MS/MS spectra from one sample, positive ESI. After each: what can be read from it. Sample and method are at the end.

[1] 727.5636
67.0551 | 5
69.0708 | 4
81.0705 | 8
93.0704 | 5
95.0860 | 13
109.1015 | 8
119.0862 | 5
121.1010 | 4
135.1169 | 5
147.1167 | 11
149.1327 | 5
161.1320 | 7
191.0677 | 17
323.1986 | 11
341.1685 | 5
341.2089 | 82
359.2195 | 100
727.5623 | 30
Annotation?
Tentative composition C47H76NaO4+. RT 21.4 min.

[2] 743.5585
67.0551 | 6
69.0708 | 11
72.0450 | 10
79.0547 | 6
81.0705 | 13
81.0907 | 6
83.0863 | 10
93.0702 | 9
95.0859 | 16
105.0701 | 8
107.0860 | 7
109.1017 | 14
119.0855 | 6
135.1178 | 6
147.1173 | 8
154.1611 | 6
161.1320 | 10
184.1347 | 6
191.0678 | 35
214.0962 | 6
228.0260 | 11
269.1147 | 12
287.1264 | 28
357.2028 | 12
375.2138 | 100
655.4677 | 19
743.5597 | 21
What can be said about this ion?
Tentative composition C47H76NaO5+. RT 21.4 min.

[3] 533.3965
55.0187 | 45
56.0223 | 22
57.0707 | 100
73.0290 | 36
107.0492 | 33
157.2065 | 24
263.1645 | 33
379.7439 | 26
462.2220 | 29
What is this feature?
Low-mass fragments fit 107.0492 C7H7O+, 73.0290 C3H5O2+. No formula scored well. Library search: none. RT 21.4 min.

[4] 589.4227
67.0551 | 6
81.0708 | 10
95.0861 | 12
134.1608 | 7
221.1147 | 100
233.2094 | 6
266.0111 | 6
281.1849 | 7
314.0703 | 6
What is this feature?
Tentative composition C32H62O7P+. A better scan would help confirm this. Much of the strong signal is not assigned to this ion. RT 21.4 min.

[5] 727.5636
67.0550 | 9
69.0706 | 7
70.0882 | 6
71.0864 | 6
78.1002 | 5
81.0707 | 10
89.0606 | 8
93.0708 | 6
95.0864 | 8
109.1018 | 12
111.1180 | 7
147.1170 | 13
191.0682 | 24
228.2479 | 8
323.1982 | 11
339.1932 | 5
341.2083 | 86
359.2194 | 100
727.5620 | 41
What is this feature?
Tentative composition C47H76NaO4+. RT 21.5 min.

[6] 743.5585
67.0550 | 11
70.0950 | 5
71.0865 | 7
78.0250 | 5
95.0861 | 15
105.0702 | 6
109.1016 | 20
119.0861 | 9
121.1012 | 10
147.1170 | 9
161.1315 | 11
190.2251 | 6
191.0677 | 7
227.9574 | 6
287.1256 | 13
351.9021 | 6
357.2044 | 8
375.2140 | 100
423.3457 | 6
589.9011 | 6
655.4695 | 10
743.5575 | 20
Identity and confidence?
Tentative composition C47H76NaO5+. RT 21.6 min.

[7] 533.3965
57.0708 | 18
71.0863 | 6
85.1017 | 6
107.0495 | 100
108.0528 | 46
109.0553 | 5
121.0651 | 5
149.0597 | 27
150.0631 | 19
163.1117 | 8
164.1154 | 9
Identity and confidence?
Low-mass fragments fit 107.0495 C7H7O+, 85.1017 C6H13+, 71.0863 C5H11+. No formula scored well. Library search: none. RT 21.6 min.

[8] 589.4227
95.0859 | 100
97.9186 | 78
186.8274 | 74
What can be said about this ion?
Tentative composition C32H62O7P+. A better scan would help confirm this. RT 21.6 min.

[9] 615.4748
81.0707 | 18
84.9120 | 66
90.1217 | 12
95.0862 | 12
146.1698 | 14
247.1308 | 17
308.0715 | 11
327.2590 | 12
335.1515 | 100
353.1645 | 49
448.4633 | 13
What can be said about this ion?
Low-mass fragments fit 95.0862 C7H11+, 81.0707 C6H9+. No formula scored well. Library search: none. RT 21.6 min.

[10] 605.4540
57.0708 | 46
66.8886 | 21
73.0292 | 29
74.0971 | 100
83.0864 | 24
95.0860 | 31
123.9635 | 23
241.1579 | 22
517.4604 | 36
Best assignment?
Low-mass fragments fit 95.0860 C7H11+, 74.0971 C4H12N+, 73.0292 C3H5O2+. No formula scored well. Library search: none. RT 21.7 min.

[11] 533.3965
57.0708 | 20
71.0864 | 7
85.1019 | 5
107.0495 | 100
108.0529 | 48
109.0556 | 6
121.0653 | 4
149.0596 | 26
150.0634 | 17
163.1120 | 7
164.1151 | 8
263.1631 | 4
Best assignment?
Low-mass fragments fit 163.1120 C11H15O+, 107.0495 C7H7O+. No formula scored well. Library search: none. RT 21.8 min.

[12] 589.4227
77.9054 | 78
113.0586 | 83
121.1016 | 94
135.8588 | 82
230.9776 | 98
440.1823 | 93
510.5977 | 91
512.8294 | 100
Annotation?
Tentative composition C32H62O7P+. A better scan would help confirm this. RT 21.8 min.

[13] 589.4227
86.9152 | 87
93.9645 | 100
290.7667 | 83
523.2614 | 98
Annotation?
Tentative composition C32H62O7P+. A better scan would help confirm this. RT 21.9 min.

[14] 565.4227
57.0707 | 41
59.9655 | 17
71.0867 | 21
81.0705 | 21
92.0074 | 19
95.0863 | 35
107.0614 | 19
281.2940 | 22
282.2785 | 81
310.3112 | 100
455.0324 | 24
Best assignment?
Low-mass fragments fit 95.0863 C7H11+, 81.0705 C6H9+. No formula scored well. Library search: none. RT 22.0 min.

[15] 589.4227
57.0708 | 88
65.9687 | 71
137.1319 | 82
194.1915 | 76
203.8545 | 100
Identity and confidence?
Tentative composition C32H62O7P+. A better scan would help confirm this. RT 22.0 min.

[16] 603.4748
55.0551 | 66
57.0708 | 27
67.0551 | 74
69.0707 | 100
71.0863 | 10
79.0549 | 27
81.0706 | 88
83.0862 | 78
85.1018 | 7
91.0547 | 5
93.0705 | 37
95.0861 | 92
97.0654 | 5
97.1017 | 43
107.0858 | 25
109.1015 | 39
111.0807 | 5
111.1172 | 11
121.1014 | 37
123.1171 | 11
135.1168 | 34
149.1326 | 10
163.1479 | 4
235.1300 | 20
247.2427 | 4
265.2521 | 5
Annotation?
Low-mass fragments fit 149.1326 C11H17+, 123.1171 C9H15+, 121.1014 C9H13+, 111.1172 C8H15+, 109.1015 C8H13+, 107.0858 C8H11+, 97.1017 C7H13+, 97.0654 C6H9O+, 95.0861 C7H11+, 93.0705 C7H9+, 85.1018 C6H13+, 83.0862 C6H11+, 81.0706 C6H9+, 79.0549 C6H7+. No formula scored well. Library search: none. RT 22.0 min.

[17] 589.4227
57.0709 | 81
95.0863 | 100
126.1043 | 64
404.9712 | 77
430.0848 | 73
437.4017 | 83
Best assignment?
A weak lead: PA 29:0, C32H63O8P, [M+H-H2O]+. A better scan would help confirm this. Confidence 0.68. RT 22.1 min.
Peaks: 57.0709: C4H9+ | 95.0863: C7H11+ | 437.4017: C28H53O3+ (loss of C4H9O4P)

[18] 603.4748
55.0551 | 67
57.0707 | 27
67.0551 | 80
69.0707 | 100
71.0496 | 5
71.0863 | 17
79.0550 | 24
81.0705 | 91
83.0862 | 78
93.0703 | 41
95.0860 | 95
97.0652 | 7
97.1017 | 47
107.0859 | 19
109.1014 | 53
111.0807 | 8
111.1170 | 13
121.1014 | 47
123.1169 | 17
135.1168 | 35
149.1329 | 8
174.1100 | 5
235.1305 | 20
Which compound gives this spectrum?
Low-mass fragments fit 149.1329 C11H17+, 123.1169 C9H15+, 121.1014 C9H13+, 111.1170 C8H15+, 111.0807 C7H11O+, 109.1014 C8H13+, 107.0859 C8H11+, 97.1017 C7H13+, 97.0652 C6H9O+, 95.0860 C7H11+, 93.0703 C7H9+, 83.0862 C6H11+, 81.0705 C6H9+, 79.0550 C6H7+, 71.0496 C4H7O+. No formula scored well. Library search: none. RT 22.1 min.

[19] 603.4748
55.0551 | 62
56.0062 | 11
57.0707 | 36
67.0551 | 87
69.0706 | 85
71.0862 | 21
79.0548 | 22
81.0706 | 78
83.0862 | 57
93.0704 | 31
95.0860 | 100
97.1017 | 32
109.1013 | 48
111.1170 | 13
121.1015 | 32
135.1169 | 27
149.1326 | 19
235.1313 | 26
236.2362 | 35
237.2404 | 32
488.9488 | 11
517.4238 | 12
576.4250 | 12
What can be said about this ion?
Low-mass fragments fit 121.1015 C9H13+, 111.1170 C8H15+, 109.1013 C8H13+, 97.1017 C7H13+, 95.0860 C7H11+, 93.0704 C7H9+, 83.0862 C6H11+, 81.0706 C6H9+, 79.0548 C6H7+, 71.0862 C5H11+, 69.0706 C5H9+. No formula scored well. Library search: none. RT 22.2 min.

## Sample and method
Species: Homo sapiens
Mass spectrometer: Q Exactive Plus
Sample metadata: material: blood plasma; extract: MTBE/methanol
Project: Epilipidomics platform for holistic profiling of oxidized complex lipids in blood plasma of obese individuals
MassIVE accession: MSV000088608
